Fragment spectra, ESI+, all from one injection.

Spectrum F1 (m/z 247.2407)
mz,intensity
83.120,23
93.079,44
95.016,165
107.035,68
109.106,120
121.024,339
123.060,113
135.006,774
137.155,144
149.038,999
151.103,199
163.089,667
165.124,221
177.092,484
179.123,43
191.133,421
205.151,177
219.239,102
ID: The ion is C18H31+. A better scan would help confirm this. Some main peaks are unassigned, so the spectrum may be mixed. Elutes at 1555 s.

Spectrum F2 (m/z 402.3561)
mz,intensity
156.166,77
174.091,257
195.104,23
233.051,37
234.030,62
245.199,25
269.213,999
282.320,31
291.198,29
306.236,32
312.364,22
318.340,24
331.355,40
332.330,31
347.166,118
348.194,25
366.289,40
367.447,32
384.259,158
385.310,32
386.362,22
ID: The ion is C23H48NO4+. A better scan would help confirm this. Some main peaks are unassigned, so the spectrum may be mixed. Elutes at 1564 s.

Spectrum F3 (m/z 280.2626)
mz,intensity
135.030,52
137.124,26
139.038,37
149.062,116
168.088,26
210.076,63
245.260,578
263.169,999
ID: The ion is C18H34NO+. A better scan would help confirm this. Some main peaks are unassigned, so the spectrum may be mixed. Elutes at 1568 s.

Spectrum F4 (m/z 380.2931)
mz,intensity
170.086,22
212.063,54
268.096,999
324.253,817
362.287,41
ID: The ion is C26H38NO+. A better scan would help confirm this. Some main peaks are unassigned, so the spectrum may be mixed. Elutes at 1569 s.

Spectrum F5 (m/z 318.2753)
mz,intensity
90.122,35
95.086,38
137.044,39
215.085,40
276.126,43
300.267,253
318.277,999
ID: Best ion formula, uncertain: C19H37NNaO+. A better scan would help confirm this. Elutes at 1594 s.

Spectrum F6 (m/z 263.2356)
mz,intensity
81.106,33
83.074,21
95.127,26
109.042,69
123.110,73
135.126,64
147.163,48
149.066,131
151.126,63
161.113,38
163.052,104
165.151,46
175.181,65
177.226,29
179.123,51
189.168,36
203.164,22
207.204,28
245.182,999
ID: The ion is C18H31O+. A better scan would help confirm this. Some main peaks are unassigned, so the spectrum may be mixed. Elutes at 1601 s.

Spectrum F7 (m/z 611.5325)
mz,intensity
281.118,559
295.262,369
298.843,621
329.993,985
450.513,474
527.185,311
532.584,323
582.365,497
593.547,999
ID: Reads as siloxane background ion. A better scan would help confirm this. Estimated probability 0.93. Elutes at 1602 s.

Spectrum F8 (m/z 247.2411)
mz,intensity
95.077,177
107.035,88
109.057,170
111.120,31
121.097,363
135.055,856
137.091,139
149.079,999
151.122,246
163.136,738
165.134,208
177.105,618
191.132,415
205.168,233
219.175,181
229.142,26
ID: The ion is C18H31+. A better scan would help confirm this. Some main peaks are unassigned, so the spectrum may be mixed. Elutes at 1617 s.

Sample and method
Species: Mus musculus
MS platform: LTQ Orbitrap Velos
Time: 6 days
Method: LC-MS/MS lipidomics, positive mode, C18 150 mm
Extract: MPLEx chloroform/methanol, lipid phase
Material: brain cortex
Treatment: mock (PBS)
Strain: C57BL/6J
Data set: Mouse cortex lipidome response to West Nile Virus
Keywords: omics, lipidomics, WNV
